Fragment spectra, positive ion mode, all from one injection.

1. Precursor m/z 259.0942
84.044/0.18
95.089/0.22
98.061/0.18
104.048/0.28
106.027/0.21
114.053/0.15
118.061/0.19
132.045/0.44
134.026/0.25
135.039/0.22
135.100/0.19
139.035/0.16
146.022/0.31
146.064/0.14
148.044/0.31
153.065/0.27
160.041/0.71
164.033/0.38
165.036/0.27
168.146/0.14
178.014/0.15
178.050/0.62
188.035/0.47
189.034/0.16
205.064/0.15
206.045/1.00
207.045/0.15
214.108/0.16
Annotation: Best ion formula, uncertain: C10H15N2O6+. A better scan would help confirm this. Retention time: 121 s.

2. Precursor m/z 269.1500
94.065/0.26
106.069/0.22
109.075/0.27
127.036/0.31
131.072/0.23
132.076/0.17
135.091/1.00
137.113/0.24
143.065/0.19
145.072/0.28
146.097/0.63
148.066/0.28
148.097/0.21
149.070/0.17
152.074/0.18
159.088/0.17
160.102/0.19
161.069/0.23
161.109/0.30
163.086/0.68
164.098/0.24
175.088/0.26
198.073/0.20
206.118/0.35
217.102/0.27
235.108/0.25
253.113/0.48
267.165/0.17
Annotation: Fragments with one fitting formula: 148.097 C6H14NO3+, 146.097 C10H12N+, 135.091 C8H11N2+, 109.075 C6H9N2+, 94.065 C6H8N+. Candidate ion formulas, none certain: C13H21N2O4+ (58% of fragment height). Retention time: 183 s.

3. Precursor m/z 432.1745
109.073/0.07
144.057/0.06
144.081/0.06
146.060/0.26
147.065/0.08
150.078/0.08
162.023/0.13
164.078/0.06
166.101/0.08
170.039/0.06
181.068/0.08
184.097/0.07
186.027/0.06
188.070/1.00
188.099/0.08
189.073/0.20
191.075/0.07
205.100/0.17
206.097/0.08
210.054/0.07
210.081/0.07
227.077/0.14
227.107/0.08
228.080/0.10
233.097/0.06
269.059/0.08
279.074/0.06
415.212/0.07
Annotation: Fragments with one fitting formula: 144.081 C10H10N+. Retention time: 194 s.

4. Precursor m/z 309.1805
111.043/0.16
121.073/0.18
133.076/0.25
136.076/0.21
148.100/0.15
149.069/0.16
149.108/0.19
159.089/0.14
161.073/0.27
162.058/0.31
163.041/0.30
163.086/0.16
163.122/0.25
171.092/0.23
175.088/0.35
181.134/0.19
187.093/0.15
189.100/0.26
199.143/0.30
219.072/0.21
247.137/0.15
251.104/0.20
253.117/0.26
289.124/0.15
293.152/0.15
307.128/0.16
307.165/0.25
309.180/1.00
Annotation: Best ion formula, uncertain: C16H25N2O4+. (p = 0.57). Retention time: 231 s.
Peak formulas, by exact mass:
  111.043: C6H7O2+
  133.076: C8H9N2+
  136.076: C8H10NO+
  148.100: C9H12N2+•
  149.108: C9H13N2+
  163.086: C9H11N2O+
  163.122: C10H15N2+
  181.134: C10H17N2O+
  199.143: C10H19N2O2+
  251.104: C12H15N2O4+
  253.117: C12H17N2O4+
  309.180: C16H25N2O4+ precursor

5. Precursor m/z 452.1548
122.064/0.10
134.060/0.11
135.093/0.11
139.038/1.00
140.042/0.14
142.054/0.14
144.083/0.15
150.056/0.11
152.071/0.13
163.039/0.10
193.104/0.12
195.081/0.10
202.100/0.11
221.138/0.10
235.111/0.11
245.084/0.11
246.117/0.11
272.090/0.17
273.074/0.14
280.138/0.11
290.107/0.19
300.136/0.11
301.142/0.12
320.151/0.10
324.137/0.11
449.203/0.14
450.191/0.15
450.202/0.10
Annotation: Best ion formula, uncertain: C21H26NO10+. A better scan would help confirm this. (p = 0.89). Retention time: 234 s.
Peak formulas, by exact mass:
  134.060: C8H8NO+
  139.038: C7H7O3+
  152.071: C8H10NO2+
  163.039: C9H7O3+
  195.081: C14H11O+
  235.111: C17H15O+
  245.084: C17H11NO+•
  272.090: C15H14NO4+
  273.074: C15H13O5+
  300.136: C18H20O4+•
  301.142: C18H21O4+
  320.151: C17H22NO5+
  324.137: C20H20O4+•

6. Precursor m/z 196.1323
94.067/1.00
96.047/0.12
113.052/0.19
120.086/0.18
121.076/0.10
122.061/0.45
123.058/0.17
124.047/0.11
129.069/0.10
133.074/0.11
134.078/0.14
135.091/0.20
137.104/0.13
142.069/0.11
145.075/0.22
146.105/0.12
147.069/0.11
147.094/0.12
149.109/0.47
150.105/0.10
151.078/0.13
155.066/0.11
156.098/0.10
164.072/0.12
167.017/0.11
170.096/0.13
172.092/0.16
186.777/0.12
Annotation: Best ion formula, uncertain: C11H18NO2+. Much of the strong signal is not assigned to this ion. Retention time: 270 s.

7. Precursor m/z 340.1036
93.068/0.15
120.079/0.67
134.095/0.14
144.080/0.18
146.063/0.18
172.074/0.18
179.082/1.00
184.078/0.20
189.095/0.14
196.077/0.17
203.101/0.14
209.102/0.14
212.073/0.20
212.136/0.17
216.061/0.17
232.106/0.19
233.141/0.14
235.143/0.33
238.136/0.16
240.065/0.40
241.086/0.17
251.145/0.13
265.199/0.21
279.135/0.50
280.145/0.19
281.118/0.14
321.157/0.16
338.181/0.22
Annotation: Best ion formula, uncertain: C15H18NO8+. A better scan would help confirm this. Much of the strong signal is not assigned to this ion. Retention time: 277 s.

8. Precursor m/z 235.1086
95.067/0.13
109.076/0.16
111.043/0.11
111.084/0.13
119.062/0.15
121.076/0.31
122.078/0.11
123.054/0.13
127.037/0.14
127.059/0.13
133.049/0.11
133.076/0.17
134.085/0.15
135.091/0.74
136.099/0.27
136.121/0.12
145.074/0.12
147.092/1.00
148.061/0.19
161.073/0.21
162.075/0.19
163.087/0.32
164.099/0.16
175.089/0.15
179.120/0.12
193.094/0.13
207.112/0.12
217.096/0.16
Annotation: Ion C12H15N2O3+, likely [M+H]+ of C12H14N2O3; structure open. (p = 0.75). Retention time: 278 s.
Peak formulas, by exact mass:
  109.076: C6H9N2+
  111.043: C6H7O2+
  121.076: C7H9N2+
  123.054: C6H7N2O+
  133.076: C8H9N2+
  135.091: C8H11N2+
  136.099: C8H12N2+•
  147.092: C9H11N2+
  163.087: C9H11N2O+
  207.112: C11H15N2O2+
  217.096: C12H13N2O2+

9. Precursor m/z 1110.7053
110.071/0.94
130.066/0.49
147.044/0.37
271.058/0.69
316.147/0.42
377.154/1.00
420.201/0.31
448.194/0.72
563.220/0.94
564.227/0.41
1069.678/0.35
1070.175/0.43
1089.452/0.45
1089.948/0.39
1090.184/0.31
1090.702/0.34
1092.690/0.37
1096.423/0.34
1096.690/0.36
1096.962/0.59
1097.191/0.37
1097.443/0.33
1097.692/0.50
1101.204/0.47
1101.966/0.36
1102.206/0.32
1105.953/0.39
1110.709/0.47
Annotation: Neutral losses: H2O to 1092.690, HF to 1090.702. Fragments with one fitting formula: 130.066 C9H8N+. Retention time: 323 s.

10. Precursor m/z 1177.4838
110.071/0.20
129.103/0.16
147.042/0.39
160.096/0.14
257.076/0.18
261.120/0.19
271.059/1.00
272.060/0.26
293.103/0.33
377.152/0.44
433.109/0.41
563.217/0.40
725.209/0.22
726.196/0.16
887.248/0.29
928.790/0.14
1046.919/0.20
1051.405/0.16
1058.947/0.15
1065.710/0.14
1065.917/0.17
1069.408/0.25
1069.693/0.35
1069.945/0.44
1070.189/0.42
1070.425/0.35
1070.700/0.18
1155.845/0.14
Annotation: Fragments with one fitting formula: 129.103 C6H13N2O+. Retention time: 325 s.

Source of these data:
Organism: Solanum tuberosum
Acquired on: maXis Impact
Preparation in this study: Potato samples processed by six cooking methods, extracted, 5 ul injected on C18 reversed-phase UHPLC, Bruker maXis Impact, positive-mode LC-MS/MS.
Treatment: Fries
Method: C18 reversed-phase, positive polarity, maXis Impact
Strain: Mountain Rose
Material: potato tuber
Flesh color: Red
Study: Potato Metabolites - C18-LC-MS/MS - Positive Polarity
Repository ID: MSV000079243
